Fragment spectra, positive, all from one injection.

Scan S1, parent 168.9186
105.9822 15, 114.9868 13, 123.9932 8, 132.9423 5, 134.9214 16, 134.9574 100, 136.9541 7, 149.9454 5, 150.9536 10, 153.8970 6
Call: Reads as inorganic or metal-containing ion. tR 0.9 min.

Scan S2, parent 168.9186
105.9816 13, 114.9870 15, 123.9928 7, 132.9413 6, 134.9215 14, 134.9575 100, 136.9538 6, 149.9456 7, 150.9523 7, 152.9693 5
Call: Reads as inorganic or metal-containing ion. tR 4.1 min.

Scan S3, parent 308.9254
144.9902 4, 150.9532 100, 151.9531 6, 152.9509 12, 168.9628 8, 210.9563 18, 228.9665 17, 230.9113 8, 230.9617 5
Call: Reads as inorganic or metal-containing ion. tR 3.4 min.

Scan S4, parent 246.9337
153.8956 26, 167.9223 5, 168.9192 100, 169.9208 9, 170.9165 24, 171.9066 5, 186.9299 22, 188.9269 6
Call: Reads as inorganic or metal-containing ion. tR 1.5 min.

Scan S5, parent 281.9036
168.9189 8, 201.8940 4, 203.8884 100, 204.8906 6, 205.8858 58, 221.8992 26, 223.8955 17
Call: Reads as inorganic or metal-containing ion. tR 1.5 min.

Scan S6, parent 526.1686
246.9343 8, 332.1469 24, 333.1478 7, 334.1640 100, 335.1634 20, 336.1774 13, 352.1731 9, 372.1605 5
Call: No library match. Tentative formulas, best first: C18H34NNaO13P+ (score 0.08, explains 100%). tR 1.3 min.

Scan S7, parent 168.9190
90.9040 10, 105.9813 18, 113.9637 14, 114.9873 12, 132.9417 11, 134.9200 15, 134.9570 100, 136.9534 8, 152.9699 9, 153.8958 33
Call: Reads as inorganic or metal-containing ion. tR 1.6 min.

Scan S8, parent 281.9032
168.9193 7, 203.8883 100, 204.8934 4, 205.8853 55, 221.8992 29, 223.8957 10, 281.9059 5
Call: Reads as inorganic or metal-containing ion. tR 3.9 min.

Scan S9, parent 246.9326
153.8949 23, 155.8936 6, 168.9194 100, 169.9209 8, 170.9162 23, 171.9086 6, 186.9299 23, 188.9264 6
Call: Reads as inorganic or metal-containing ion. tR 3.3 min.

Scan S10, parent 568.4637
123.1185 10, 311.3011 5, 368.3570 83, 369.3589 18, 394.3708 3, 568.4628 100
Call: C33H62NO6+; most likely C33H61NO6 as [M+H]+. No structure assigned. tR 19.6 min.
Structure candidates for C33H61NO6 [M+H]+, most likely first: CCCCCCCCCCCCCCCCCC(=O)OCCN1C(C)(C)CC(OC(=O)CCC(=O)O)CC1(C)C (in silico): 0.21; something else: 0.79
Fragment ions: 123.1185 = C9H15+; 368.3570 = C23H46NO2+; 394.3708 = C25H48NO2+ (loss of C8H14O4); 568.4628 = precursor

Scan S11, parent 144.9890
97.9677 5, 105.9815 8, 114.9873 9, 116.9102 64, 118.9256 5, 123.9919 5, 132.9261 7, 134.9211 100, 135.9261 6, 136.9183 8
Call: Reads as inorganic or metal-containing ion. tR 2.6 min.

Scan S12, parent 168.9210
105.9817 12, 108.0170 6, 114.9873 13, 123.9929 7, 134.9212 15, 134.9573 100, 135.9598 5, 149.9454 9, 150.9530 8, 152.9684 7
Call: Reads as inorganic or metal-containing ion. tR 3.6 min.

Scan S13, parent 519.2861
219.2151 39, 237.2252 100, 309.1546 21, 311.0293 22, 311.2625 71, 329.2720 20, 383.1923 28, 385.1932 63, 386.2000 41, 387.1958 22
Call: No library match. No formula scored well. tR 17.6 min.

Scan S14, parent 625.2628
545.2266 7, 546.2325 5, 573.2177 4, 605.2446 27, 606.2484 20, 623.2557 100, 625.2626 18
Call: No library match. Tentative formulas, best first: C29H41N2O13+ (score 0.15, explains 95%). tR 20.8 min.

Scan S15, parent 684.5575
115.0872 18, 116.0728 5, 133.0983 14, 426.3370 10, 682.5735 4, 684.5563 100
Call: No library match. No formula scored well. tR 21.6 min.

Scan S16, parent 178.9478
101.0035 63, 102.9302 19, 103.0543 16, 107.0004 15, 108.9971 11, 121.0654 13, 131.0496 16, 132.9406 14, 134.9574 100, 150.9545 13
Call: Reads as inorganic or metal-containing ion. tR 2.7 min.

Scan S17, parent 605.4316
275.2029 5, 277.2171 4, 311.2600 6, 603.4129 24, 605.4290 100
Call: Best ion formula, uncertain: C30H62NaO10+. This scan alone may not settle the call. tR 20.9 min.

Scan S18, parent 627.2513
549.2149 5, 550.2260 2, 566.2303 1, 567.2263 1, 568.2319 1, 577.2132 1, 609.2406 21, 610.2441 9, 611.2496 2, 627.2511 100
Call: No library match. Tentative formulas, best first: C34H35N4O8+ (score 0.16, explains 100%). Losses from the precursor: H2O to 609.2406. tR 18.3 min.

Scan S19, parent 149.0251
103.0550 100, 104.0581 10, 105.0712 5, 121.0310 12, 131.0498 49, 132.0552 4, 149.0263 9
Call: Best ion formula, uncertain: C8H5O3+. Much of the strong signal is not assigned to this ion. tR 15.1 min.

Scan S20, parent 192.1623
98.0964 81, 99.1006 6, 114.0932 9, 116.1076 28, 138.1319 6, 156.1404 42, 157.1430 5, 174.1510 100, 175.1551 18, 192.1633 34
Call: Likely Triisopropanolamine, CC(O)CN(CC(C)O)CC(C)O (C9H21NO3, [M+H]+). Class: Organonitrogen compounds. tR 2.2 min.
Structure candidates for C9H21NO3 [M+H]+, most likely first: Triisopropanolamine, CC(O)CN(CC(C)O)CC(C)O: 0.86; something else: 0.14
Fragment ions: 98.0964 = C6H12N+ (loss of C3H10O3); 114.0932 = C6H12NO+ (loss of C3H10O2); 116.1076 = C6H14NO+ (loss of C3H8O2); 156.1404 = C9H18NO+ (loss of 2 H2O); 174.1510 = C9H20NO2+ (loss of H2O)

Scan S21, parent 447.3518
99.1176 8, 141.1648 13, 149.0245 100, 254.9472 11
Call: Best ion formula, uncertain: C28H47O4+. This scan alone may not settle the call. tR 4.3 min.
Fragment ions: 99.1176 = C7H15+; 141.1648 = C10H21+; 149.0245 = C8H5O3+

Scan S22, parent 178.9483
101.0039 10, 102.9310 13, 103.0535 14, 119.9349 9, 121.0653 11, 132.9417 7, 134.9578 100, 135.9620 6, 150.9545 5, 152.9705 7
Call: Reads as inorganic or metal-containing ion. tR 1.0 min.

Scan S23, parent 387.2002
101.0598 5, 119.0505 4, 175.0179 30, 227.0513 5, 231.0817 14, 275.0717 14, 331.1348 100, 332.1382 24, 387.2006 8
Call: Best ion formula, uncertain: C19H32O6P+. tR 15.5 min.
Structure candidates for C19H31O6P [M+H]+, most likely first: CC(C)(C)c1ccc(OP2(=O)OCC(CO)(CO)CO2)c(C(C)(C)C)c1 (in silico): 0.18; something else: 0.82
Fragment ions: 101.0598 = C5H9O2+; 119.0505 = C8H7O+; 231.0817 = C10H16O4P+ (loss of C9H16O2); 275.0717 = C11H16O6P+ (loss of C8H16); 331.1348 = C15H24O6P+ (loss of C4H8); 387.2006 = precursor

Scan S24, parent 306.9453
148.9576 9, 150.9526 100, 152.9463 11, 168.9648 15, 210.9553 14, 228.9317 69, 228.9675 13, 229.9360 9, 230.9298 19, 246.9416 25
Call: Reads as inorganic or metal-containing ion. tR 3.7 min.

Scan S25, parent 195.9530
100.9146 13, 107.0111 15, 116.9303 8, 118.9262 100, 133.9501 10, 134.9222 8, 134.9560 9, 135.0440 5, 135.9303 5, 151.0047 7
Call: Reads as inorganic or metal-containing ion. tR 0.7 min.

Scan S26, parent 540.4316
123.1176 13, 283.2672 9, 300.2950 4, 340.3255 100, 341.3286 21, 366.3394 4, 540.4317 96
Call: C31H58NO6+; most likely C31H57NO6 as [M+H]+. No structure assigned. Class: Fatty Acyls. tR 18.1 min.
Structure candidates for C31H57NO6 [M+H]+, most likely first: CCCCCCCCCCCCCCCC(=O)OCCN1C(C)(C)CC(OC(=O)CCC(=O)O)CC1(C)C (in silico): 0.23; something else: 0.77
Fragment ions: 123.1176 = C9H15+; 283.2672 = C18H35O2+; 300.2950 = C18H38NO2+; 340.3255 = C21H42NO2+; 366.3394 = C23H44NO2+ (loss of C8H14O4); 540.4317 = precursor

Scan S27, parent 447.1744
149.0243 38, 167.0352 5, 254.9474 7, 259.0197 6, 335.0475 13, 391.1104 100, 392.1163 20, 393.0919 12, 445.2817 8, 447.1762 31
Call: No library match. Tentative formulas, best first: C27H28O4P+ (score 0.68, explains 76%). Top candidate: [M+H]+ of C27H27O4P. Under C27H28O4P+: main product ions: 391.1104 C23H20O4P+, 335.0475 C19H12O4P+, 259.0197 C13H8O4P+. Losses from the precursor: C4H8 to 391.1104. tR 15.9 min.

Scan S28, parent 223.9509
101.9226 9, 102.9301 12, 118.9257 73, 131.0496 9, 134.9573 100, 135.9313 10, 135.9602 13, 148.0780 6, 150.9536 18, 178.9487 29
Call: Reads as inorganic or metal-containing ion. tR 0.5 min.

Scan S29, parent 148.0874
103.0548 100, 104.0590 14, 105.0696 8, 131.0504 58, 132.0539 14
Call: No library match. Tentative formulas, best first: C8H10N3+ (score 0.82, explains 73%). Top candidate: [M+H]+ of C8H9N3. tR 11.5 min.

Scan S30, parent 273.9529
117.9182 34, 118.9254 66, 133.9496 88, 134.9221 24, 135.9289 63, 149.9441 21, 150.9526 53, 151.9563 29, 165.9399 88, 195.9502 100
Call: Reads as inorganic or metal-containing ion. tR 4.6 min.

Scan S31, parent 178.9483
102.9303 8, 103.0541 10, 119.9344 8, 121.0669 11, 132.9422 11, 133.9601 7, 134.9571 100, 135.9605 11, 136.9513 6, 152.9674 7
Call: Reads as inorganic or metal-containing ion. tR 1.7 min.

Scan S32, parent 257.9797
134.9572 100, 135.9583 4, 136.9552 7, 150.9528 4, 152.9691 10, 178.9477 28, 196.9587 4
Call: Reads as inorganic or metal-containing ion. tR 4.6 min.

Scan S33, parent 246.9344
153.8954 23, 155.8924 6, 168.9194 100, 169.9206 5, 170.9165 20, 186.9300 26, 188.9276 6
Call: Reads as inorganic or metal-containing ion. tR 3.9 min.

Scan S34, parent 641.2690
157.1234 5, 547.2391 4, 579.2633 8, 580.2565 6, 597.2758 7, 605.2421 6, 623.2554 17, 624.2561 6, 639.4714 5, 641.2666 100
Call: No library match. Tentative formulas, best first: C34H41O12+ (score 0.55, explains 88%). Top candidate: [M+H]+ of C34H40O12. Under C34H41O12+: main product ions: 623.2554 C34H39O11+, 605.2421 C34H37O10+, 597.2758 C33H41O10+, 579.2633 C33H39O9+, 547.2391 C32H35O8+, 157.1234 C9H17O2+. Losses from the precursor: H2O to 623.2554, CO2 to 597.2758. tR 20.4 min.

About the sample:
Sample origin: Desmonostoc sp.
Acquired on: impact
Run details: fraction: BB3; strain: Cc2 (strain 142)
Study: Fractionation of strain 142 and 5
MassIVE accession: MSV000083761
